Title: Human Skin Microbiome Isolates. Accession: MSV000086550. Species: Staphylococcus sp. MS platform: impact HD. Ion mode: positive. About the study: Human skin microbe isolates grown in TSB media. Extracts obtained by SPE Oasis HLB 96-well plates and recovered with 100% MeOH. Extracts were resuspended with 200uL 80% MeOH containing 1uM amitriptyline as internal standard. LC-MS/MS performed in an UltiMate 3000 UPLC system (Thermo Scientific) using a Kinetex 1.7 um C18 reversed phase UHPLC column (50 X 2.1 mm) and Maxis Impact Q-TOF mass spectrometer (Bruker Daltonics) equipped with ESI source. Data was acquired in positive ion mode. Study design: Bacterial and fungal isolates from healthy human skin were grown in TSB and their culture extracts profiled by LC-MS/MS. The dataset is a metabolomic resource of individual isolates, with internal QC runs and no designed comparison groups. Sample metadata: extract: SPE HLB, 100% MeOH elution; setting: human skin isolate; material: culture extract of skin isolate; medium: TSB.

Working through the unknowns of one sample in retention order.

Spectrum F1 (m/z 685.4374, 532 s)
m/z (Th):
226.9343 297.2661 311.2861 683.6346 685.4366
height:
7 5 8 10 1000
Ion formula C42H63NaO4P+; adduct and structure open. Another ion of the same compound would help confirm this.

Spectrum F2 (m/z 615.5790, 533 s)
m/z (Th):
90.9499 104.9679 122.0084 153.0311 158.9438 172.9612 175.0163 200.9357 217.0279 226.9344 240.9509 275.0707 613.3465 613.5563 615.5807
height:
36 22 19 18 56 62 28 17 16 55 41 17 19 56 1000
Likely inorganic or metal-containing ion.

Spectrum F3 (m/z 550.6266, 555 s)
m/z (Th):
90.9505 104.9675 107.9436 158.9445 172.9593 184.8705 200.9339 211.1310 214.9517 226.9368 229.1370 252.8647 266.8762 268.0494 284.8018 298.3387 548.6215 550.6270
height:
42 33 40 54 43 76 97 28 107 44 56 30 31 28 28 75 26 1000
Likely inorganic or metal-containing ion.

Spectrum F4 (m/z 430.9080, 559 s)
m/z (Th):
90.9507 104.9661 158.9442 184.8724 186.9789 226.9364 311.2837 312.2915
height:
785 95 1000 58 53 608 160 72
Likely inorganic or metal-containing ion.

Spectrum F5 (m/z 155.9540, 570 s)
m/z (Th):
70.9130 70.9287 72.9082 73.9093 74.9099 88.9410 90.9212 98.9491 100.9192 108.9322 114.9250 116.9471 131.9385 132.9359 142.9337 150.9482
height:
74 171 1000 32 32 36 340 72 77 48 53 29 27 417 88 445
Likely inorganic or metal-containing ion.

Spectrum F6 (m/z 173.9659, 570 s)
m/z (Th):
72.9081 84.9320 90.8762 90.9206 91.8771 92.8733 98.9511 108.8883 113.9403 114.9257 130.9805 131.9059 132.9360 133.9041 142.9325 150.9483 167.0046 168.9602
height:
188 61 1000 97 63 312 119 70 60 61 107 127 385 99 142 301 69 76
Likely inorganic or metal-containing ion.

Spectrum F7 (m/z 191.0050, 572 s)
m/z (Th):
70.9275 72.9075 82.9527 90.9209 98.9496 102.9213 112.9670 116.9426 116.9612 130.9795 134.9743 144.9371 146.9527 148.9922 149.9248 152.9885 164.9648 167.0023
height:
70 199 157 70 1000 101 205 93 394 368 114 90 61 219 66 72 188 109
Likely inorganic or metal-containing ion.

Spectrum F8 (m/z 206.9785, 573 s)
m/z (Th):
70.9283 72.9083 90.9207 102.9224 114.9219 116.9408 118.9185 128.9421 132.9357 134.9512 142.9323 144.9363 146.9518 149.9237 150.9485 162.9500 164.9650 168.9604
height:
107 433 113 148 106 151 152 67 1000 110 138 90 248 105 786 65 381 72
Likely inorganic or metal-containing ion.

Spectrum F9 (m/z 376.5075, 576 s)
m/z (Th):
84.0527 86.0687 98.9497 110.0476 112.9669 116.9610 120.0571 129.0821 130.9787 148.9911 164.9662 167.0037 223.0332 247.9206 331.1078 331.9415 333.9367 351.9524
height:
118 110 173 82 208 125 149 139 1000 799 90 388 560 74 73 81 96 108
Likely inorganic or metal-containing ion.

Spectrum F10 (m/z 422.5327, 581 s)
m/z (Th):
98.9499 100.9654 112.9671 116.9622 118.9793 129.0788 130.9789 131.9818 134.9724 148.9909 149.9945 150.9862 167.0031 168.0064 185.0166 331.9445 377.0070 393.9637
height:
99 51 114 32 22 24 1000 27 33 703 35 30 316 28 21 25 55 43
Likely inorganic or metal-containing ion.
